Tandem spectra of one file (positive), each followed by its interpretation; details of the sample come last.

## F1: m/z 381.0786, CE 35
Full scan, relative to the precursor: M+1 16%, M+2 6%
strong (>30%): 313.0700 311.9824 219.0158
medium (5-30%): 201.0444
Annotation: Likely inorganic or metal-containing ion. This scan alone may not settle the call. It comes off at 6.4 min.

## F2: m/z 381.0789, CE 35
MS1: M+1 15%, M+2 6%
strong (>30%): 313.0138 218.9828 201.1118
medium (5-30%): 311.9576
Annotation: Likely inorganic or metal-containing ion. This scan alone may not settle the call. It comes off at 6.5 min.

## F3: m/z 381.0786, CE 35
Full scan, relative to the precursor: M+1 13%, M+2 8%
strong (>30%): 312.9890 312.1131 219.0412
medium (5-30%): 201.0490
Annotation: Likely inorganic or metal-containing ion. This scan alone may not settle the call. It comes off at 6.5 min.

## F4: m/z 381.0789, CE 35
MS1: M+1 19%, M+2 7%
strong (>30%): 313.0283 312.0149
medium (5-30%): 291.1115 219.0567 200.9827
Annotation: Likely inorganic or metal-containing ion. This scan alone may not settle the call. It comes off at 6.5 min.

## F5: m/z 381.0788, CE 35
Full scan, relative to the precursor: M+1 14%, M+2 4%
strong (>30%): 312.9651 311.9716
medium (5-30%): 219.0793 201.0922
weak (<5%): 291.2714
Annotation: Likely inorganic or metal-containing ion. This scan alone may not settle the call. It comes off at 6.6 min.

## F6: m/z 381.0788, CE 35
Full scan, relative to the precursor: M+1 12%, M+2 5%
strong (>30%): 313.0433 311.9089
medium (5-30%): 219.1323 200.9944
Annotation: Likely inorganic or metal-containing ion. This scan alone may not settle the call. It comes off at 6.6 min.

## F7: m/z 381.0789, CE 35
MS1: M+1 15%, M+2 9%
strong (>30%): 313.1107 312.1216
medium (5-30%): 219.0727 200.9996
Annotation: Likely inorganic or metal-containing ion. This scan alone may not settle the call. It comes off at 6.7 min.

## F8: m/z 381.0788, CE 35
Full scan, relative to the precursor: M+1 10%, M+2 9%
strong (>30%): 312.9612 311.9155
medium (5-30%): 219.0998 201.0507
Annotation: Likely inorganic or metal-containing ion. This scan alone may not settle the call. It comes off at 6.7 min.

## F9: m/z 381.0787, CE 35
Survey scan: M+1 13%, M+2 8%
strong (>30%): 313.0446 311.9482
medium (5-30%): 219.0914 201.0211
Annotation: Likely inorganic or metal-containing ion. This scan alone may not settle the call. It comes off at 6.7 min.

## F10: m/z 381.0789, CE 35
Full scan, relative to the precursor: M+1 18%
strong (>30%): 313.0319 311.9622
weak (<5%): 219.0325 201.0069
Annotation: Likely inorganic or metal-containing ion. This scan alone may not settle the call. It comes off at 6.8 min.

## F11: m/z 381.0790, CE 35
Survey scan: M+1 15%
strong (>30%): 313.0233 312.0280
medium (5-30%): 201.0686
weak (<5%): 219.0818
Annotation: Likely inorganic or metal-containing ion. This scan alone may not settle the call. It comes off at 6.8 min.

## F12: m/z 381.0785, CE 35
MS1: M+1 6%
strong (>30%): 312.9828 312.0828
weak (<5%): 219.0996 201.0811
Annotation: Likely inorganic or metal-containing ion. This scan alone may not settle the call. It comes off at 6.8 min.

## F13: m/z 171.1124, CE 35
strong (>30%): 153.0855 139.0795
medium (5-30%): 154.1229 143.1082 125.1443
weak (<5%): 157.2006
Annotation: Best ion formula, uncertain: C8H15N2O2+. Some main peaks are unassigned, so the spectrum may be mixed. It comes off at 6.9 min.

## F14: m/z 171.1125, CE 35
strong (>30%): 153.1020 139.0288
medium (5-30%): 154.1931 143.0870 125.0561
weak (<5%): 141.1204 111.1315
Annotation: Best ion formula, uncertain: C8H15N2O2+. Some main peaks are unassigned, so the spectrum may be mixed. It comes off at 7.0 min.

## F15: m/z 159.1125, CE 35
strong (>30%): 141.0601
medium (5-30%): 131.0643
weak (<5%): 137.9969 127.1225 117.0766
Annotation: Ion formula C7H15N2O2+; adduct and structure open. This scan alone may not settle the call. Some main peaks are unassigned, so the spectrum may be mixed. It comes off at 7.1 min.

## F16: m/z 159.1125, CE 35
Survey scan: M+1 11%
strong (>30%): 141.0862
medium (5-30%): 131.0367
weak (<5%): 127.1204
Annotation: Ion formula C7H15N2O2+; adduct and structure open. This scan alone may not settle the call. Some main peaks are unassigned, so the spectrum may be mixed. It comes off at 7.1 min.

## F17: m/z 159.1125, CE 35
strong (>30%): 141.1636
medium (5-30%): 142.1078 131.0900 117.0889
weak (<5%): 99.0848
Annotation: Ion formula C7H15N2O2+; adduct and structure open. This scan alone may not settle the call. Some main peaks are unassigned, so the spectrum may be mixed. It comes off at 7.1 min.

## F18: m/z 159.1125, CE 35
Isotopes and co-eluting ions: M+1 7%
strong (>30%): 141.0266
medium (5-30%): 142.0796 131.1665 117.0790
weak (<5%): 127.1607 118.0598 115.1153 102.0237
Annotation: Ion formula C7H15N2O2+; adduct and structure open. This scan alone may not settle the call. Some main peaks are unassigned, so the spectrum may be mixed. It comes off at 7.2 min.

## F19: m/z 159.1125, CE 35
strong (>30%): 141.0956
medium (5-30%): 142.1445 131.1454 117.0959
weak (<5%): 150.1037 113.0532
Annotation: Ion formula C7H15N2O2+; adduct and structure open. This scan alone may not settle the call. Some main peaks are unassigned, so the spectrum may be mixed. It comes off at 7.2 min.

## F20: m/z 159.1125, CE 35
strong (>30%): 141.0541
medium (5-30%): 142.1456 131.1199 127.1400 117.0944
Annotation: Ion formula C7H15N2O2+; adduct and structure open. This scan alone may not settle the call. Some main peaks are unassigned, so the spectrum may be mixed. It comes off at 7.2 min.

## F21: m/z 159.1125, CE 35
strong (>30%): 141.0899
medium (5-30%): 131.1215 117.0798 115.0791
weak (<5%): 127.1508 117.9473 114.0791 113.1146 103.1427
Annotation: Ion formula C7H15N2O2+; adduct and structure open. This scan alone may not settle the call. Some main peaks are unassigned, so the spectrum may be mixed. It comes off at 7.3 min.

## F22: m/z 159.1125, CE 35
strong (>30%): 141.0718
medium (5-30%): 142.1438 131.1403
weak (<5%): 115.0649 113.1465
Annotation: Ion formula C7H15N2O2+; adduct and structure open. This scan alone may not settle the call. Some main peaks are unassigned, so the spectrum may be mixed. It comes off at 7.3 min.

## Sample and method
Study organism: Brassica oleracea var. capitata
MS platform: LTQ-FT (Thermo Fisher Scientific)
Run details: tissue: leaf; organism: Brassica oleracea var. capitata; cultivar: YR Tenkuu
Project: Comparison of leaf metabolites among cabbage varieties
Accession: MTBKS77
